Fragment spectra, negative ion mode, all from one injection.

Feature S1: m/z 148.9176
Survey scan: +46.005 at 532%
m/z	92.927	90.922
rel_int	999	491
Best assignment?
Reads as inorganic or metal-containing ion. This scan alone may not settle the call. Estimated probability 0.78. RT = 1337 s Energy setting: 21.5.

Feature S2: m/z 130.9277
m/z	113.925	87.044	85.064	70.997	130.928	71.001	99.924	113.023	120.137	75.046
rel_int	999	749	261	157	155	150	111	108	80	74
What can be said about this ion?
Reads as inorganic or metal-containing ion. Estimated probability 0.80. The spectrum may be mixed. RT = 1338 s Energy setting: 21.5.

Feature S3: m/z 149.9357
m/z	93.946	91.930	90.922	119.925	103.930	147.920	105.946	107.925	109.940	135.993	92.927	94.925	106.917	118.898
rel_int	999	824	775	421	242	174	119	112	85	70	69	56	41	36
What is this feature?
Reads as inorganic or metal-containing ion. Estimated probability 0.80. RT = 1340 s Energy setting: 21.5.

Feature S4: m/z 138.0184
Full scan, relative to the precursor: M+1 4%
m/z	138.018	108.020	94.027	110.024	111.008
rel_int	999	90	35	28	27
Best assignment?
Reads as inorganic or metal-containing ion. This scan alone may not settle the call. Estimated probability 0.78. RT = 1340 s Energy setting: 21.5.

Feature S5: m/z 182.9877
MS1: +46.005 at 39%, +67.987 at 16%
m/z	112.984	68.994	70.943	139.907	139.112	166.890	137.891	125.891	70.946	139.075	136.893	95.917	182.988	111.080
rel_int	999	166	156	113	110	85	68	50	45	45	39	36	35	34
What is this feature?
Reads as inorganic or metal-containing ion. This scan alone may not settle the call. Estimated probability 0.78. RT = 1340 s Energy setting: 21.5.

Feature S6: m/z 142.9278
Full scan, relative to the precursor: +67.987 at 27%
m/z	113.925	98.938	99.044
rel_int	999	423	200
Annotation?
Reads as inorganic or metal-containing ion. Estimated probability 0.80. RT = 1341 s Energy setting: 21.5.

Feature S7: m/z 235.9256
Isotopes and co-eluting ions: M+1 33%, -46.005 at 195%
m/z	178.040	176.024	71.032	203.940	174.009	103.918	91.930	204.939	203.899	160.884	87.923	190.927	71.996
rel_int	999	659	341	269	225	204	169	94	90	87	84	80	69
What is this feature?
Reads as inorganic or metal-containing ion. This scan alone may not settle the call. Estimated probability 0.78. RT = 1343 s Energy setting: 21.5.

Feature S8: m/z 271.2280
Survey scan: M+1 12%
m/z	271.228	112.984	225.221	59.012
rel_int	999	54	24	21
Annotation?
Ion formula probably C16H31O3-. This scan alone may not settle the call. RT = 1343 s Energy setting: 21.5.

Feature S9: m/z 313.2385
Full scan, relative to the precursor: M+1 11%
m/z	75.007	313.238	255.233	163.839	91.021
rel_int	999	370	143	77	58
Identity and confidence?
Ion C18H33O4-, likely [M-H]- of C18H34O4; structure open. Some main peaks are unassigned, so the spectrum may be mixed. RT = 1343 s Energy setting: 21.5.

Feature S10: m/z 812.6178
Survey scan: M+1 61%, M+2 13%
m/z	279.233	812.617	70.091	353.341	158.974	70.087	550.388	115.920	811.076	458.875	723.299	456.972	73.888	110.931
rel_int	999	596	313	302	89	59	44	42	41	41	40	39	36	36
assignment	C18H31O2-	precursor	-	-	-	-	C28H57NO7P-	-	-	-	-	-	-	-
What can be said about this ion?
Ion C46H87NO8P-, likely [M-H]- of C46H88NO8P; structure open. Likely class: Glycerophospholipids. This scan alone may not settle the call. Estimated probability 0.90. RT = 1344 s Energy setting: 21.5.

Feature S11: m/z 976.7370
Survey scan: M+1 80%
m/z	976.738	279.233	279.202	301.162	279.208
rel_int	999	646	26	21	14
assignment	precursor	C18H31O2-	-	-	-
Which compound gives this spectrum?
Ion C57H103NO9P-, likely [M-H]- of C57H104NO9P; structure open. Estimated probability 0.81. RT = 1344 s Energy setting: 21.5.
Candidates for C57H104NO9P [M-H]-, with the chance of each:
  CCCCCCC=CC=CCCCCCCCC(=O)OCC(COP(=O)(O)OCCNC(=O)CCCCCCCCCCCCCCC)OC(=O)CCCCCCCC=CC=CCCCCCC (0.08)
  CCCCCC=CCC=CCCCCCCCC(=O)OCC(COP(=O)(O)OCCNC(=O)CCCCCCCCCCCCCCC)OC(=O)CCCCCCCC=CCC=CCCCCC (0.05)
  CCCCCC=CCC=CCCCCCCCC(=O)NCCOP(=O)(O)OCC(COC(=O)CCCCCCCC=CCC=CCCCCC)OC(=O)CCCCCCCCCCCCCCC (0.05)
  CCCC=CCC=CCCCCCCCC(=O)OC(COC(=O)CCCCCCCC=CCC=CCCCCC)COP(=O)(O)OCCNC(=O)CCCCCCCCCCCCCCCCC (0.03)
  CCCCCC=CCC=CCCCCCCCC(=O)OCC(COP(=O)(O)OCCNC(=O)CCCCCCCCCC=CCCCCCC)OC(=O)CCCCC=CCCCCCCCCC (0.03)
  something else (0.76)

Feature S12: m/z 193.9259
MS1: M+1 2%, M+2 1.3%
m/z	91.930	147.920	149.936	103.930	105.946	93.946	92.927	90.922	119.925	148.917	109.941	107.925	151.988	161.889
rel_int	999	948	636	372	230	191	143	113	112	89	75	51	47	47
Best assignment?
Reads as inorganic or metal-containing ion. Estimated probability 0.80. RT = 1344 s Energy setting: 21.5.

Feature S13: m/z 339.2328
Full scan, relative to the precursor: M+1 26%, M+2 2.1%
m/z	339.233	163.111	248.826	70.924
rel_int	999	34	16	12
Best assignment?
Ion formula probably C23H31O2-. RT = 1344 s Energy setting: 21.5.

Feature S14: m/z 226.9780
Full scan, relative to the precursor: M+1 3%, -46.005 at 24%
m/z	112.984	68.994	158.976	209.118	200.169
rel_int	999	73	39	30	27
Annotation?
Reads as inorganic or metal-containing ion. This scan alone may not settle the call. Estimated probability 0.78. RT = 1345 s Energy setting: 21.5.

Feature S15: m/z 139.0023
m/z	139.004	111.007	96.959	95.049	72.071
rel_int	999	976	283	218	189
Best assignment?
Reads as inorganic or metal-containing ion. This scan alone may not settle the call. Estimated probability 0.78. The spectrum may be mixed. RT = 1347 s Energy setting: 21.5.

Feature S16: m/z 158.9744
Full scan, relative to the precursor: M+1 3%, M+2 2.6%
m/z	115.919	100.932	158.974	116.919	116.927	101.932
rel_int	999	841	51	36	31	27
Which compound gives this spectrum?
Reads as inorganic or metal-containing ion. Estimated probability 0.80. RT = 1347 s Energy setting: 21.5.

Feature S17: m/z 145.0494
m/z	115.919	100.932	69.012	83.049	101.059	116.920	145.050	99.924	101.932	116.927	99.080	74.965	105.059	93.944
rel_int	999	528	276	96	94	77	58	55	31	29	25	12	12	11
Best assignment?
Reads as inorganic or metal-containing ion. Estimated probability 0.80. The spectrum may be mixed. RT = 1347 s Energy setting: 21.5.

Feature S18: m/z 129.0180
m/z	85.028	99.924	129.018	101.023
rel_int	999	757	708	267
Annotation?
Reads as inorganic or metal-containing ion. This scan alone may not settle the call. Estimated probability 0.78. The spectrum may be mixed. RT = 1348 s Energy setting: 21.5.

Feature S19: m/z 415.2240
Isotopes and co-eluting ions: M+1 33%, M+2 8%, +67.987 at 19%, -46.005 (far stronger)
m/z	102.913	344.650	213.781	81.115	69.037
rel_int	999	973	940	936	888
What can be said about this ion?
Ion formula probably C23H31N2O5-. Some main peaks are unassigned, so the spectrum may be mixed. RT = 1348 s Energy setting: 21.5.

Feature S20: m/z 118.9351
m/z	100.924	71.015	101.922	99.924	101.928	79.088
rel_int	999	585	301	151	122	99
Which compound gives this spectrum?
Reads as inorganic or metal-containing ion. This scan alone may not settle the call. Estimated probability 0.78. The spectrum may be mixed. RT = 1349 s Energy setting: 21.5.

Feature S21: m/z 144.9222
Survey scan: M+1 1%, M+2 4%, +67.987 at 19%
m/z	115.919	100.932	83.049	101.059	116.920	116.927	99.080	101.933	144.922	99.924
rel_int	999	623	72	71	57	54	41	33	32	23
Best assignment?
Reads as inorganic or metal-containing ion. Estimated probability 0.80. RT = 1349 s Energy setting: 21.5.

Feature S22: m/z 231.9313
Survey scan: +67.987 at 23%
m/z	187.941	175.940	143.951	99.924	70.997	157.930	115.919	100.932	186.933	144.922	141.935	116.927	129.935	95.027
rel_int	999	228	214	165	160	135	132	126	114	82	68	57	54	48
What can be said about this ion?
Reads as inorganic or metal-containing ion. Estimated probability 0.80. RT = 1349 s Energy setting: 21.5.

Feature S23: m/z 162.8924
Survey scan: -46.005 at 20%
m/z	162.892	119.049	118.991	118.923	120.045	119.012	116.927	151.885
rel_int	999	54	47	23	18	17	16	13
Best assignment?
Reads as inorganic or metal-containing ion. This scan alone may not settle the call. Estimated probability 0.78. RT = 1349 s Energy setting: 21.5.

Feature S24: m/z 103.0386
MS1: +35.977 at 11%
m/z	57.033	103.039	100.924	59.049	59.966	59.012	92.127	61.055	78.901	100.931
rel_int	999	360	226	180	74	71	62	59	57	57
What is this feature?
Losses from the precursor: CO2 to 59.049, CH2O2 to 57.033. No confident formula. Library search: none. RT = 1349 s Energy setting: 21.5.

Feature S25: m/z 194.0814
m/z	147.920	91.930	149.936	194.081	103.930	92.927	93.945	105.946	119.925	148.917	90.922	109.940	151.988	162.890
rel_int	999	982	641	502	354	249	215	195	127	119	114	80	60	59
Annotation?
Reads as inorganic or metal-containing ion. Estimated probability 0.80. The spectrum may be mixed. RT = 1350 s Energy setting: 21.5.

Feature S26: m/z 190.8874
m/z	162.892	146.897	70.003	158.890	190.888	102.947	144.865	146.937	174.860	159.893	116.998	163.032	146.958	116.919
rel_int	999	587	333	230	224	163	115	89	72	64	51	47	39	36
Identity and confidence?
Reads as inorganic or metal-containing ion. Estimated probability 0.80. The spectrum may be mixed. RT = 1350 s Energy setting: 21.5.

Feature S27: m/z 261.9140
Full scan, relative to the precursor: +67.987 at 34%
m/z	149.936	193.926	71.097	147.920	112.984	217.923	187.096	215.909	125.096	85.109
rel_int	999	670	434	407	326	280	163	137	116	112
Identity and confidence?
Reads as inorganic or metal-containing ion. Estimated probability 0.80. RT = 1350 s Energy setting: 21.5.

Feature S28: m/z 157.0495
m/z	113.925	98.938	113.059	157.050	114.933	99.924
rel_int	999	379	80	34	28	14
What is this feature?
Reads as inorganic or metal-containing ion. Estimated probability 0.80. The spectrum may be mixed. RT = 1350 s Energy setting: 21.5.

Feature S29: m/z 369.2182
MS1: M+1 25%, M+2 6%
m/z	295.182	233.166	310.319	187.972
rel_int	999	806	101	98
assignment	C19H23N2O- loss of C3H6O2	C14H21N2O- loss of C8H8O2	-	-
Identity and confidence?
Ion formula probably C22H29N2O3-. This scan alone may not settle the call. Estimated probability 0.79. RT = 1351 s Energy setting: 21.5.

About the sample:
Organism or sample type: Solanum lycopersicum
MS platform: Thermo Q Exactive Plus Orbitrap
Sample: method: C30 reversed phase, negative mode; strain: Moneymaker; treatment: hypoxia (48 h waterlogging); extract: isopropanol/chloroform/methanol lipid extraction; material: roots; chromatography: Reversed phase; Thermo Accucore C30 (150 x 2.1mm,2.6um)
Dataset: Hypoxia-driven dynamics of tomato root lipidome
